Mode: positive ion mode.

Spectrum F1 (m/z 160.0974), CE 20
strong (>30%): 100.0761 [C5H10NO+]
medium (5-30%): 101.0795
Which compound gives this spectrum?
C7H14NO3+; most likely C7H13NO3 as [M+H]+. No structure assigned. Estimated probability 0.78. Elutes at 4.9 min.

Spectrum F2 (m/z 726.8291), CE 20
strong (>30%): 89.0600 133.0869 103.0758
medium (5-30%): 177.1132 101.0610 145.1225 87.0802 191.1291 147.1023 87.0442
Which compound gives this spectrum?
Fragments with one fitting formula: 89.0600 C4H9O2+, 87.0442 C4H7O2+. Formula: undetermined. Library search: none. The spectrum may be mixed. Elutes at 4.8 min.

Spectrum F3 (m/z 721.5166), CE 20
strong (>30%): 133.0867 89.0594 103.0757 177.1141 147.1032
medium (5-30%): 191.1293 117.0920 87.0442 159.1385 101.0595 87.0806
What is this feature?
Fragments with one fitting formula: 89.0594 C4H9O2+, 87.0442 C4H7O2+. Ranked ion formulas (unconfirmed): C38H73O12+ (score 0.09, explains 100%). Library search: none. The spectrum may be mixed. Elutes at 4.8 min.

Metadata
Source: Homo sapiens
Mass spectrometer: Bruker Impact II QqTOF
This injection: method: HILIC; SeQuant ZIC-pHILIC Column; Bruker Impact II QqTOF; material: serum; clinical group: compensated NAFLD-related cirrhosis; chromatography: HILIC; SeQuant ZIC-pHILIC Column
Project: Cirrhosis-related metabolomics study
